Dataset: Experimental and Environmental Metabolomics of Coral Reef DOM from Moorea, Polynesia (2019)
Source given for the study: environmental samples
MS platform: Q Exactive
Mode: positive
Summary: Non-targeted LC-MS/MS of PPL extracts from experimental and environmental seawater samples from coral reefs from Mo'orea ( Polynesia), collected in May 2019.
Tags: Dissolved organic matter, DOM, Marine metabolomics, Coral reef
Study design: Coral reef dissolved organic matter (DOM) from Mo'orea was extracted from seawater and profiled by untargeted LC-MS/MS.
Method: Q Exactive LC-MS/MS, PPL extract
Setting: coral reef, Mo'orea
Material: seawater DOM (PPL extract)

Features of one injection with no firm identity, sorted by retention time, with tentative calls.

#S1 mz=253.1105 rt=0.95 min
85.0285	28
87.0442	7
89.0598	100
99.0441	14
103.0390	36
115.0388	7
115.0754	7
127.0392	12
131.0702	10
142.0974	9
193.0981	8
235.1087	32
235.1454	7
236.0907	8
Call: Small ions: 142.0974 C6H12N3O+, 131.0702 C6H11O3+, 115.0754 C6H11O2+, 103.0390 C4H7O3+, 89.0598 C4H9O2+, 87.0442 C4H7O2+. Formula: undetermined. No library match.

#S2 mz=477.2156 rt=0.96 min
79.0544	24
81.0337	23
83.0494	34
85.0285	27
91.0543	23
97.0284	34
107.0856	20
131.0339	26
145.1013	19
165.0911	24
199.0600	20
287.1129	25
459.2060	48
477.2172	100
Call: Mass differences fit H2O to 459.2060. Small ions: 145.1013 C11H13+, 131.0339 C5H7O4+, 107.0856 C8H11+, 97.0284 C5H5O2+, 91.0543 C7H7+, 85.0285 C4H5O2+, 83.0494 C5H7O+, 81.0337 C5H5O+, 79.0544 C6H7+. Tentative formulas, best first: C22H37O9S+ (score 0.34, explains 100%). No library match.

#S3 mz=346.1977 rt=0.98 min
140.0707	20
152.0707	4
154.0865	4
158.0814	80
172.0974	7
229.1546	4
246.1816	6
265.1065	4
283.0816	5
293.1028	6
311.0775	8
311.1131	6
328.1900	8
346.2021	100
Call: Tentative formulas, best first: C15H28N3O6+ (score 0.65, explains 54%). The first would be C15H27N3O6 as [M+H]+. If C15H28N3O6+: peaks explained: 246.1816 C11H24N3O3+, 229.1546 C11H21N2O3+, 172.0974 C8H14NO3+, 158.0814 C7H12NO3+, 154.0865 C8H12NO2+, 152.0707 C8H10NO2+, 140.0707 C7H10NO2+. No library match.

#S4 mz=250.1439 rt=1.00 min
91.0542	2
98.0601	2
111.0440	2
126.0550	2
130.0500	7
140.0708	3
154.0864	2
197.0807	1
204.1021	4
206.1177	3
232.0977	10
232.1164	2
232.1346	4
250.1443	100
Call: Composition C14H20NO3+; not identified further. Estimated probability 0.99.
Fragment ions: 250.1443 C14H20NO3+ (precursor) | 206.1177 C12H16NO2+ (C2H4O lost) | 204.1021 C12H14NO2+ (C2H6O lost) | 154.0864 C8H12NO2+ (C6H8O lost) | 140.0708 C7H10NO2+ (C7H10O lost) | 130.0500 C5H8NO3+ (C9H12 lost) | 126.0550 C6H8NO2+ (C8H12O lost) | 111.0440 C6H7O2+ (C8H13NO lost) | 98.0601 C5H8NO+ (C9H12O2 lost) | 91.0542 C7H7+ (C7H13NO3 lost)

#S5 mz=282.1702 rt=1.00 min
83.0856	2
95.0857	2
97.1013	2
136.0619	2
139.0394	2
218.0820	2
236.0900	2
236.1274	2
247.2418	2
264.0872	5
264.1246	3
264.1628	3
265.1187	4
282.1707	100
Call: Tentative composition C15H24NO4+. Estimated probability 0.76.
Fragment ions: 282.1707 C15H24NO4+ (precursor) | 236.1274 C13H18NO3+ (C2H6O lost) | 139.0394 C7H7O3+ (C8H17NO lost) | 97.1013 C7H13+ (C8H11NO4 lost) | 95.0857 C7H11+ (C8H13NO4 lost) | 83.0856 C6H11+ (C9H13NO4 lost)

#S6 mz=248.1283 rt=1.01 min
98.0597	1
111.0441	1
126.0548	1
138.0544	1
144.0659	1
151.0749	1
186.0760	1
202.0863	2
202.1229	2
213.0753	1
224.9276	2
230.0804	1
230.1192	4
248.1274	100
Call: Composition C14H18NO3+; not identified further. Estimated probability 0.94.
Fragment ions: 248.1274 C14H18NO3+ (precursor) | 202.1229 C13H16NO+ (CH2O2 lost) | 202.0863 C12H12NO2+ (C2H6O lost) | 151.0749 C9H11O2+ (C5H7NO lost) | 144.0659 C6H10NO3+ (C8H8 lost) | 138.0544 C7H8NO2+ (C7H10O lost) | 126.0548 C6H8NO2+ (C8H10O lost) | 111.0441 C6H7O2+ (C8H11NO lost) | 98.0597 C5H8NO+ (C9H10O2 lost)

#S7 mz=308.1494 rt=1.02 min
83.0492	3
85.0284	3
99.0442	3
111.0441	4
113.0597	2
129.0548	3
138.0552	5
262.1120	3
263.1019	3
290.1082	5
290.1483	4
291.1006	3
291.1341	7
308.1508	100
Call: Tentative composition C16H22NO5+. A better scan would help confirm this. Estimated probability 0.73.
Fragment ions: 308.1508 C16H22NO5+ (precursor) | 138.0552 C7H8NO2+ (C9H14O3 lost) | 129.0548 C6H9O3+ (C10H13NO2 lost) | 113.0597 C6H9O2+ (C10H13NO3 lost) | 111.0441 C6H7O2+ (C10H15NO3 lost) | 99.0442 C5H7O2+ | 85.0284 C4H5O2+ | 83.0492 C5H7O+

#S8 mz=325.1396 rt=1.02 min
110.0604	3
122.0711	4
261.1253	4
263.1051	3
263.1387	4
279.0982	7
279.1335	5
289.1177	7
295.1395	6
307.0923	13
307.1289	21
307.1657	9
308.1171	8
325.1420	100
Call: Mass differences fit H2O to 307.1289, 2 H2O to 289.1177, CH2O2 to 279.1335, C2H6O to 279.0982. Small ions: 122.0711 C6H8N3+, 110.0604 C6H8NO+. Formula: undetermined. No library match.

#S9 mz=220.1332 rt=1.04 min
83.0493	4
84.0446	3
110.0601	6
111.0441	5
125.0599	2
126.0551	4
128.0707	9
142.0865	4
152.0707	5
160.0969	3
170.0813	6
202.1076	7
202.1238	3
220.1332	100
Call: Ion C13H18NO2+, likely [M+H]+ of C13H17NO2; structure open. Estimated probability 0.78.
Fragment ions: 220.1332 C13H18NO2+ (precursor) | 202.1238 C13H16NO+ (H2O lost) | 152.0707 C8H10NO2+ (C5H8 lost) | 142.0865 C7H12NO2+ (C6H6 lost) | 128.0707 C6H10NO2+ (C7H8 lost) | 126.0551 C6H8NO2+ (C7H10 lost) | 125.0599 C7H9O2+ (C6H9N lost) | 111.0441 C6H7O2+ (C7H11N lost) | 110.0601 C6H8NO+ (C7H10O lost) | 84.0446 C4H6NO+ (C9H12O lost) | 83.0493 C5H7O+ (C8H11NO lost)

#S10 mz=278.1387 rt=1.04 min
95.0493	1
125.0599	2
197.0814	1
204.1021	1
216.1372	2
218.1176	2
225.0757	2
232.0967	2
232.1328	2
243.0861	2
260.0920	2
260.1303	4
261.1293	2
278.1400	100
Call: Composition C15H20NO4+; not identified further. Estimated probability 1.00.
Fragment ions: 278.1400 C15H20NO4+ (precursor) | 232.1328 C14H18NO2+ (CH2O2 lost) | 232.0967 C13H14NO3+ (C2H6O lost) | 218.1176 C13H16NO2+ (C2H4O2 lost) | 204.1021 C12H14NO2+ (C3H6O2 lost) | 197.0814 C10H13O4+ (C5H7N lost) | 125.0599 C7H9O2+ (C8H11NO2 lost) | 95.0493 C6H7O+ (C9H13NO3 lost)

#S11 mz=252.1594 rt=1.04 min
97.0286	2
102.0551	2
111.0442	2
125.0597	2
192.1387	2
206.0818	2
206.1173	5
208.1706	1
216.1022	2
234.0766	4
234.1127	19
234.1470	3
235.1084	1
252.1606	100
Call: Tentative composition C14H22NO3+.

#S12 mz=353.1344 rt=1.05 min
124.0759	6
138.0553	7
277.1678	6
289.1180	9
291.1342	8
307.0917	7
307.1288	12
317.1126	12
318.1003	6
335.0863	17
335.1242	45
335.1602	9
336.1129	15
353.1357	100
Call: Tentative composition C16H21N2O7+. Estimated probability 0.75.
Fragment ions: 353.1357 C16H21N2O7+ (precursor) | 335.1242 C16H19N2O6+ (H2O lost) | 317.1126 C16H17N2O5+ (2 H2O lost) | 307.1288 C15H19N2O5+ (CH2O2 lost) | 307.0917 C14H15N2O6+ (C2H6O lost) | 291.1342 C15H19N2O4+ (CH2O3 lost) | 289.1180 C15H17N2O4+ (CH2O2 + H2O lost) | 138.0553 C7H8NO2+ | 124.0759 C7H10NO+

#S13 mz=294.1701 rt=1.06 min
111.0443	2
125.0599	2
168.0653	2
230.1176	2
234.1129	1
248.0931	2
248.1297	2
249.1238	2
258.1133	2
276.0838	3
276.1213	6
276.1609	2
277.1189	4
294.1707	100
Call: Tentative composition C16H24NO4+. Estimated probability 0.78.
Fragment ions: 294.1707 C16H24NO4+ (precursor) | 234.1129 C13H16NO3+ (C3H8O lost) | 230.1176 C14H16NO2+ (C2H8O2 lost) | 168.0653 C8H10NO3+ (C8H14O lost) | 125.0599 C7H9O2+ (C9H15NO2 lost) | 111.0443 C6H7O2+ (C10H17NO2 lost)

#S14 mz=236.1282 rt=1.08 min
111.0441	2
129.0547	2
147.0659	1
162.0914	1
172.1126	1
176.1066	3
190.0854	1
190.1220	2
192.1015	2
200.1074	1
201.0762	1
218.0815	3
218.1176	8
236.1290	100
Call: Ion C13H18NO3+, likely [M+H]+ of C13H17NO3; structure open. Estimated probability 0.87.
Fragment ions: 236.1290 C13H18NO3+ (precursor) | 218.1176 C13H16NO2+ (H2O lost) | 200.1074 C13H14NO+ (2 H2O lost) | 192.1015 C11H14NO2+ (C2H4O lost) | 190.1220 C12H16NO+ (CH2O2 lost) | 176.1066 C11H14NO+ (C2H4O2 lost) | 172.1126 C12H14N+ (CH2O2 + H2O lost) | 162.0914 C10H12NO+ (C3H6O2 lost) | 129.0547 C6H9O3+ (C7H9N lost) | 111.0441 C6H7O2+ (C7H11NO lost)

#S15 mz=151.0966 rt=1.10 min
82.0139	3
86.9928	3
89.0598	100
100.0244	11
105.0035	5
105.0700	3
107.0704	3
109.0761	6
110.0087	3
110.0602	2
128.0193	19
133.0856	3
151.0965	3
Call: Likely Triethylene glycol, OCCOCCOCCO (C6H14O4, [M+H]+). Estimated probability 0.80.
Fragment ions: 151.0965 C6H15O4+ (precursor) | 89.0598 C4H9O2+ (*CCOCCO)
Ranked candidates for C6H14O4 [M+H]+: Triethylene glycol, OCCOCCOCCO 80% | something else 20%

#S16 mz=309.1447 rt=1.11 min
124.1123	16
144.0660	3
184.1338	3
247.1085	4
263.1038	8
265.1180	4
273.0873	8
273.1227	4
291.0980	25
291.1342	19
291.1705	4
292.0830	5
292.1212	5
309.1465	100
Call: Composition C15H21N2O5+; not identified further. Estimated probability 0.99.
Fragment ions: 309.1465 C15H21N2O5+ (precursor) | 291.1342 C15H19N2O4+ (H2O lost) | 273.1227 C15H17N2O3+ (2 H2O lost) | 265.1180 C13H17N2O4+ (C2H4O lost) | 263.1038 C13H15N2O4+ (C2H6O lost) | 247.1085 C13H15N2O3+ (C2H6O2 lost) | 184.1338 C10H18NO2+ (C5H3NO3 lost) | 144.0660 C6H10NO3+ (C9H11NO2 lost) | 124.1123 C8H14N+ (C7H7NO5 lost)

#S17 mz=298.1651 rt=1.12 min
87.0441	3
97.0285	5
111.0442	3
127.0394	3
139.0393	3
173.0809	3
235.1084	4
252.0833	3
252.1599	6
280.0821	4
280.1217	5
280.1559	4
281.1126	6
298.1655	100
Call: Tentative composition C15H24NO5+. Another ion of the same compound would help confirm this. Estimated probability 0.90.
Fragment ions: 298.1655 C15H24NO5+ (precursor) | 252.1599 C14H22NO3+ (CH2O2 lost) | 173.0809 C8H13O4+ (C7H11NO lost) | 139.0393 C7H7O3+ (C8H17NO2 lost) | 127.0394 C6H7O3+ (C9H17NO2 lost) | 111.0442 C6H7O2+ (C9H17NO3 lost) | 97.0285 C5H5O2+ | 87.0441 C4H7O2+

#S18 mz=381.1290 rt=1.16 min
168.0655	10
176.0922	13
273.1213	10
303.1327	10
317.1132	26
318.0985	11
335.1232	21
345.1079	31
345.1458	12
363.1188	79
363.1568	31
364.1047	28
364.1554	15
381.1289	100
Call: Tentative composition C17H21N2O8+. A better scan would help confirm this. Estimated probability 0.89.
Fragment ions: 381.1289 C17H21N2O8+ (precursor) | 363.1188 C17H19N2O7+ (H2O lost) | 345.1079 C17H17N2O6+ (2 H2O lost) | 335.1232 C16H19N2O6+ (CH2O2 lost) | 318.0985 C16H16NO6+ (CH5NO2 lost) | 317.1132 C16H17N2O5+ (CH2O2 + H2O lost) | 176.0922 C7H14NO4+ | 168.0655 C8H10NO3+

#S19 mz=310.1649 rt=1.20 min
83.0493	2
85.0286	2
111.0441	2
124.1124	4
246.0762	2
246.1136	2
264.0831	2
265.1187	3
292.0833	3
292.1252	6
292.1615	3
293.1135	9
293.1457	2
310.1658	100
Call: Tentative composition C16H24NO5+.

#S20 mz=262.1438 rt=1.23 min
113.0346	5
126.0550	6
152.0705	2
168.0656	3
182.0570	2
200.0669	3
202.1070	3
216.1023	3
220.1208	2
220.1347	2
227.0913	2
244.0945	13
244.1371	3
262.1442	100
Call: Tentative composition C15H20NO3+. A better scan would help confirm this.

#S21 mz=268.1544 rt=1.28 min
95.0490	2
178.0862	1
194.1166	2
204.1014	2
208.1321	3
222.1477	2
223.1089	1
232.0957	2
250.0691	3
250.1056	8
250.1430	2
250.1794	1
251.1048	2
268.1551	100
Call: Composition C14H22NO4+; not identified further.

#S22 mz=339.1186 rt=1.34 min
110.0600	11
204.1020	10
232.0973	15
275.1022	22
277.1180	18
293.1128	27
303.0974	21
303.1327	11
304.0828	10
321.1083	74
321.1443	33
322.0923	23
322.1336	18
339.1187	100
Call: Ion C15H19N2O7+, likely [M+H]+ of C15H18N2O7; structure open. Estimated probability 0.86.
Fragment ions: 339.1187 C15H19N2O7+ (precursor) | 322.0923 C15H16NO7+ (NH3 lost) | 321.1083 C15H17N2O6+ (H2O lost) | 304.0828 C15H14NO6+ (H2O + NH3 lost) | 303.0974 C15H15N2O5+ (2 H2O lost) | 293.1128 C14H17N2O5+ (CH2O2 lost) | 277.1180 C14H17N2O4+ (CH2O3 lost) | 275.1022 C14H15N2O4+ (CH2O2 + H2O lost) | 232.0973 C13H14NO3+ (C2H5NO4 lost) | 204.1020 C12H14NO2+ (C3H5NO5 lost) | 110.0600 C6H8NO+

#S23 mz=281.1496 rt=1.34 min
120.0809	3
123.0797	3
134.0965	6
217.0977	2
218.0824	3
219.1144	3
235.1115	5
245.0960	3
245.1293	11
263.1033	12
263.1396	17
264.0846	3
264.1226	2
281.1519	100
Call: Mass differences fit NH3 to 264.1226, H2O to 263.1396, 2 H2O to 245.1293. Small ions: 134.0965 C9H12N+, 120.0809 C8H10N+. Formula: undetermined. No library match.

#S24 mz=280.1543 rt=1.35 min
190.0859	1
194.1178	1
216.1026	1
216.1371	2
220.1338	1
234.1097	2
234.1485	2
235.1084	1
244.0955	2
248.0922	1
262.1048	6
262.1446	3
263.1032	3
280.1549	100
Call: Composition C15H22NO4+; not identified further. A better scan would help confirm this. Estimated probability 0.90.
Fragment ions: 280.1549 C15H22NO4+ (precursor) | 262.1446 C15H20NO3+ (H2O lost) | 234.1485 C14H20NO2+ (CH2O2 lost) | 220.1338 C13H18NO2+ (C2H4O2 lost) | 216.1026 C13H14NO2+ (C2H8O2 lost) | 194.1178 C11H16NO2+ (C4H6O2 lost) | 190.0859 C11H12NO2+ (C4H10O2 lost)

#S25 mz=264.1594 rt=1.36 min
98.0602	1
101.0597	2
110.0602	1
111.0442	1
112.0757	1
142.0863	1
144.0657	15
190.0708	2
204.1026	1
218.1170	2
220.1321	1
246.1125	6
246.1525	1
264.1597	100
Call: Tentative composition C15H22NO3+. Estimated probability 0.89.
Fragment ions: 264.1597 C15H22NO3+ (precursor) | 218.1170 C13H16NO2+ (C2H6O lost) | 204.1026 C12H14NO2+ (C3H8O lost) | 144.0657 C6H10NO3+ (C9H12 lost) | 142.0863 C7H12NO2+ (C8H10O lost) | 112.0757 C6H10NO+ (C9H12O2 lost) | 111.0442 C6H7O2+ (C9H15NO lost) | 110.0602 C6H8NO+ (C9H14O2 lost) | 101.0597 C5H9O2+ (C10H13NO lost) | 98.0602 C5H8NO+ (C10H14O2 lost)

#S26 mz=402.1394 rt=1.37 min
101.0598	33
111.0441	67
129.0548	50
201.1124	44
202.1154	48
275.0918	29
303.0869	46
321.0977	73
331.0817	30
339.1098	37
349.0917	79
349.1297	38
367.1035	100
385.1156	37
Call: Ion C17H24NO10+, likely [M+NH4]+ of C17H20O10; structure open. Estimated probability 0.89.
Fragment ions: 367.1035 C17H19O9+ (H2O + NH3 lost) | 349.0917 C17H17O8+ (2 H2O + NH3 lost) | 331.0817 C17H15O7+ (H9NO3 lost) | 321.0977 C16H17O7+ (CH7NO3 lost) | 303.0869 C16H15O6+ (CH9NO4 lost) | 275.0918 C15H15O5+ (C2H9NO5 lost) | 201.1124 C10H17O4+ | 129.0548 C6H9O3+ | 111.0441 C6H7O2+ | 101.0598 C5H9O2+

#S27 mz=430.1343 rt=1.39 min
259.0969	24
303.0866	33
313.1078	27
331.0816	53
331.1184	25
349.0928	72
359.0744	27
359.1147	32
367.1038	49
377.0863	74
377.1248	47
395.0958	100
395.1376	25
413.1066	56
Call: Ion C18H24NO11+, likely [M+NH4]+ of C18H20O11; structure open. Estimated probability 0.96.
Fragment ions: 377.0863 C18H17O9+ (2 H2O + NH3 lost) | 367.1038 C17H19O9+ (CH5NO2 lost) | 349.0928 C17H17O8+ (CH7NO3 lost) | 331.0816 C17H15O7+ (CH9NO4 lost) | 303.0866 C16H15O6+ (C2H9NO5 lost) | 259.0969 C15H15O4+ (C3H9NO7 lost)

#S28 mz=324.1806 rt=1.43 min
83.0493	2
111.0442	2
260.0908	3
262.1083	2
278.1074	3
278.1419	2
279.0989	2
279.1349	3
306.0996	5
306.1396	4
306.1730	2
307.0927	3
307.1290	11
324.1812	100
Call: Tentative composition C17H26NO5+. A better scan would help confirm this.

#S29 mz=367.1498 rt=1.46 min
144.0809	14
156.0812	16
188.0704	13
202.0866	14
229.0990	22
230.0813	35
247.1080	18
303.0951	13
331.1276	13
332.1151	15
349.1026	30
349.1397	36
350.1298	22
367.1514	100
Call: Mass differences fit H2O to 349.1397. Small ions: 156.0812 C11H10N+, 144.0809 C10H10N+. Formula: undetermined. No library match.
